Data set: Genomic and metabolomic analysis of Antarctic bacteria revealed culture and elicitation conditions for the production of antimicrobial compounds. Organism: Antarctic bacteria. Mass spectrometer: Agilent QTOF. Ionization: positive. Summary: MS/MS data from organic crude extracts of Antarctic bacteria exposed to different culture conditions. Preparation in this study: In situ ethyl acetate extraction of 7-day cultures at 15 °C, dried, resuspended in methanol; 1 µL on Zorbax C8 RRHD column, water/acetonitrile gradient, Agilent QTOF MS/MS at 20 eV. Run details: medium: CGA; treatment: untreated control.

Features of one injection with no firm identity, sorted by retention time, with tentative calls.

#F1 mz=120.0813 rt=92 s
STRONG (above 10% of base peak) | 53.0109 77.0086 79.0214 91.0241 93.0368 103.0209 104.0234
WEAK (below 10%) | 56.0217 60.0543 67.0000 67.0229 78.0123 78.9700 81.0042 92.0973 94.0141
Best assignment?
Best ion formula, uncertain: C8H10N+. Much of the strong signal is not assigned to this ion.

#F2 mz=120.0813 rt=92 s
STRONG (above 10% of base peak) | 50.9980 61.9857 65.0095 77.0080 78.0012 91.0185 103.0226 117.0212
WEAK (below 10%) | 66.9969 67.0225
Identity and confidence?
Best ion formula, uncertain: C8H10N+. This scan alone may not settle the call. Much of the strong signal is not assigned to this ion.

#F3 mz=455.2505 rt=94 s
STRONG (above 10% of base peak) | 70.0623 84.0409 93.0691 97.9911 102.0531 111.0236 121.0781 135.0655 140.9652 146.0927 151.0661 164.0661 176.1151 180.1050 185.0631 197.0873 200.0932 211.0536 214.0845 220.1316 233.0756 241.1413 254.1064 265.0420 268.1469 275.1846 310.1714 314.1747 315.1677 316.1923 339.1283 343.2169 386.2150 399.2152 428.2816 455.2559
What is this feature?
Fragments with one fitting formula: 102.0531 C4H8NO2+. No confident formula. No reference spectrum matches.

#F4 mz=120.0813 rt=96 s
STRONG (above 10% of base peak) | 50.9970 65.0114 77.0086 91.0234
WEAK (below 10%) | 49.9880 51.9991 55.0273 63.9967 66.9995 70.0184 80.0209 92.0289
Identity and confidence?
Best ion formula, uncertain: C8H10N+. This scan alone may not settle the call. Much of the strong signal is not assigned to this ion.

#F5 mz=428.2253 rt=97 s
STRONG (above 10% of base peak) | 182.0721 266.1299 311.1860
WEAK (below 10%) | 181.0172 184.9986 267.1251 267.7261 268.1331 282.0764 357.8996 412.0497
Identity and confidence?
Best ion formula, uncertain: C25H31N3NaO2+. This ion alone may not settle the call. (p = 0.59).
Fragment ions: 266.1299: C16H16N3O+

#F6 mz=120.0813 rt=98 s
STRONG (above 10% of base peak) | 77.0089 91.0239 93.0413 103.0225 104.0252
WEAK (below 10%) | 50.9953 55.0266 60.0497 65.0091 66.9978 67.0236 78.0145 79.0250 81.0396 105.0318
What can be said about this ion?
Best ion formula, uncertain: C8H10N+. Much of the strong signal is not assigned to this ion.

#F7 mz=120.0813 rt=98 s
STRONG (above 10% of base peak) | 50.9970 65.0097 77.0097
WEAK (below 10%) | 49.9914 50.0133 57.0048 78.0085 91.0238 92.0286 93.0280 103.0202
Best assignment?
Best ion formula, uncertain: C8H10N+. This scan alone may not settle the call. Much of the strong signal is not assigned to this ion.

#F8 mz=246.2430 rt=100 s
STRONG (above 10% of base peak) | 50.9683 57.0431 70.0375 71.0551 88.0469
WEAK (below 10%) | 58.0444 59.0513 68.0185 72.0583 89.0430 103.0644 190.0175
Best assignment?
Composition C14H32NO2+; not identified further. This scan alone may not settle the call. Much of the strong signal is not assigned to this ion.

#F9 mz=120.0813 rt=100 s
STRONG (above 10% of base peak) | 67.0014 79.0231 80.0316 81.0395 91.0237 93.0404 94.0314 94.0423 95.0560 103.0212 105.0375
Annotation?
Best ion formula, uncertain: C8H10N+. This scan alone may not settle the call.

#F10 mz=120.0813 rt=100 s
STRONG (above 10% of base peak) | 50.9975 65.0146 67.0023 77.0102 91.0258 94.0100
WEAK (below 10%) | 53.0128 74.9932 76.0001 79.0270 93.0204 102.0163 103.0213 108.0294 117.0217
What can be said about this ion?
Best ion formula, uncertain: C8H10N+. This scan alone may not settle the call. Much of the strong signal is not assigned to this ion.

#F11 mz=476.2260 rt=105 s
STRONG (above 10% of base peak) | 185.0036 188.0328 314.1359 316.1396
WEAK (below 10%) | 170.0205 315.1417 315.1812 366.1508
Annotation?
Best ion formula, uncertain: C25H34NO8+. (p = 0.54).
Fragment ions: 315.1812: C16H27O6+; 314.1359: C18H20NO4+; 188.0328: C10H6NO3+

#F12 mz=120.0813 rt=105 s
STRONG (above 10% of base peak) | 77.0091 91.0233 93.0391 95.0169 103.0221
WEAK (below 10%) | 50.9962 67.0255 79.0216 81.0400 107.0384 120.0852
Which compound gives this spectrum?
Best ion formula, uncertain: C8H10N+.

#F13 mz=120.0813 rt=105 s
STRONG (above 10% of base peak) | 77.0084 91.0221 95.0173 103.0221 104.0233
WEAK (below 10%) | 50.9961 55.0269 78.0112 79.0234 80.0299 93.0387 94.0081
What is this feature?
Best ion formula, uncertain: C8H10N+. Much of the strong signal is not assigned to this ion.

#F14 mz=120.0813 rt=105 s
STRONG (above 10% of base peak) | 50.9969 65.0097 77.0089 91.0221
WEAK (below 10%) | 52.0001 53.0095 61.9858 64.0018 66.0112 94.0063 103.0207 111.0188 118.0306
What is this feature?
Best ion formula, uncertain: C8H10N+. This scan alone may not settle the call. Much of the strong signal is not assigned to this ion.

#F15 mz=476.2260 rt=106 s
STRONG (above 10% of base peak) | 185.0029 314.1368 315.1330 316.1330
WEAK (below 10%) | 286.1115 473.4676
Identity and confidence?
Best ion formula, uncertain: C23H35NNaO8+. This scan alone may not settle the call. (p = 0.67).
Fragment ions: 316.1330: C12H23NNaO7+; 314.1368: C16H21NNaO4+

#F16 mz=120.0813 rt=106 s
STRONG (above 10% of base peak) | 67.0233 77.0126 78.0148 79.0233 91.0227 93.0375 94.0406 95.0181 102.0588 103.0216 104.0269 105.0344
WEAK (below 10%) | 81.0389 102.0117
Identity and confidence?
Best ion formula, uncertain: C8H10N+. This scan alone may not settle the call.
